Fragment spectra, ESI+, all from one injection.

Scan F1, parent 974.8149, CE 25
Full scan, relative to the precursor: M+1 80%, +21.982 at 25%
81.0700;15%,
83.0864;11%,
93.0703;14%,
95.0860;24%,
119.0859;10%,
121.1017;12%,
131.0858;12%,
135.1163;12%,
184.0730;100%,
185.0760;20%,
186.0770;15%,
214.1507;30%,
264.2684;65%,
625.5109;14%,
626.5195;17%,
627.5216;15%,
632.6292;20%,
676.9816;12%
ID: Fragments with one fitting formula: 131.0858 C10H11+, 121.1017 C9H13+, 119.0859 C9H11+, 95.0860 C7H11+, 93.0703 C7H9+, 81.0700 C6H9+. It comes off at 1002 s.

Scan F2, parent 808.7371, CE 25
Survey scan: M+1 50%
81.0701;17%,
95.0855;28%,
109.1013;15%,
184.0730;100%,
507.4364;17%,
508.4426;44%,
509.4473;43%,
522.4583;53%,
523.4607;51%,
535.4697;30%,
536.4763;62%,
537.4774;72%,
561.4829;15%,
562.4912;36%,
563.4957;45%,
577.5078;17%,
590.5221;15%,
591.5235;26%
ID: Fragments with one fitting formula: 109.1013 C8H13+, 95.0855 C7H11+, 81.0701 C6H9+. It comes off at 1001 s.

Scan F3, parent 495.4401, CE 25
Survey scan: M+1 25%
81.0703;12% C6H9+,
83.0860;9% C6H11+,
85.1015;14% C6H13+,
95.0858;24% C7H11+,
97.1013;7% C7H13+,
109.1013;19% C8H13+,
111.1169;4% C8H15+,
123.1168;9% C9H15+,
137.1325;4% C10H17+,
183.1740;10% C12H23O+,
211.2053;10% C14H27O+,
239.2367;4% C16H31O+,
318.7919;3%,
327.0775;3%,
336.8024;5%,
383.1395;8%,
439.2029;13%,
495.4401;100% precursor
ID: Tentative composition C31H59O4+. It comes off at 1003 s.

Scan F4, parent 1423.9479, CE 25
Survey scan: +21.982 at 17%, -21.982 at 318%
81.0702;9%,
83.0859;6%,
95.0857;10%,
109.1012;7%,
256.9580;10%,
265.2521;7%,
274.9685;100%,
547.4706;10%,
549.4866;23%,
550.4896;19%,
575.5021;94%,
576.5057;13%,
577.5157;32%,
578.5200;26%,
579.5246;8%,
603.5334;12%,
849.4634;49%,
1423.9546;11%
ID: Fragments with one fitting formula: 109.1012 C8H13+, 95.0857 C7H11+, 83.0859 C6H11+, 81.0702 C6H9+. It comes off at 1001 s.

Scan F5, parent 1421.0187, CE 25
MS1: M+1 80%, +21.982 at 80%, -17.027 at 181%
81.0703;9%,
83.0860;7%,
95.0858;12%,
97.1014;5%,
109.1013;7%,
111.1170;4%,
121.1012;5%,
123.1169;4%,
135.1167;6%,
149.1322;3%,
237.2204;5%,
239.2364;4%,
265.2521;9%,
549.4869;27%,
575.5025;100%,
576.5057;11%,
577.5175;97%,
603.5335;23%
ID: Ion formula C77H148NO17P2+; adduct and structure open. Much of the strong signal is not assigned to this ion. It comes off at 1001 s.

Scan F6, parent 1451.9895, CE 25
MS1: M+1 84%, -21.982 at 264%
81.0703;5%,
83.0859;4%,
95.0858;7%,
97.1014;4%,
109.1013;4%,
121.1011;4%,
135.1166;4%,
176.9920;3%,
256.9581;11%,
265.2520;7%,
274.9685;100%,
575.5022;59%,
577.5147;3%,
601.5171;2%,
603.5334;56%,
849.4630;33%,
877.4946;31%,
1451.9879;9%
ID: Tentative composition C79H146NaO17P2+. Much of the strong signal is not assigned to this ion. It comes off at 1002 s.

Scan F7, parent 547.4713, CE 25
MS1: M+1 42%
81.0703;18% C6H9+,
83.0859;14% C6H11+,
93.0702;5% C7H9+,
95.0858;19% C7H11+,
97.1014;12% C7H13+,
107.0857;5% C8H11+,
109.1013;10% C8H13+,
111.1170;6% C8H15+,
121.1011;17% C9H13+,
123.1168;9% C9H15+,
135.1166;14% C10H15+,
137.1322;6% C10H17+,
149.1322;6% C11H17+,
219.2100;6% C16H27+,
237.2208;13% C16H29O+,
264.2682;6%,
265.2747;5%,
547.4705;100% precursor
ID: Tentative composition C35H63O4+. It comes off at 1002 s.

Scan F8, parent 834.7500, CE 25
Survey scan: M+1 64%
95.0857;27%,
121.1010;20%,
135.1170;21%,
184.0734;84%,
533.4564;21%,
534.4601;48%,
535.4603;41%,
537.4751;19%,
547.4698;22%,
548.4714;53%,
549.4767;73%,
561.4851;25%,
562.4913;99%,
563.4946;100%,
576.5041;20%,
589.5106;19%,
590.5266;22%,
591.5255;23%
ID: Fragments with one fitting formula: 135.1170 C10H15+, 121.1010 C9H13+, 95.0857 C7H11+. It comes off at 1004 s.

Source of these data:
Source: Homo sapiens
Instrument: ABI Sciex 6600 TripleTOF
Sample: genotype: circLARP2 knockout; material: Cultured cells; strain: PLC/PRF/5 (PLC) hepatocellular carcinoma cell line; chromatography: HILIC; ACQUITY UPLC BEH Amide (100 x 2.1mm,1.7um)
Title: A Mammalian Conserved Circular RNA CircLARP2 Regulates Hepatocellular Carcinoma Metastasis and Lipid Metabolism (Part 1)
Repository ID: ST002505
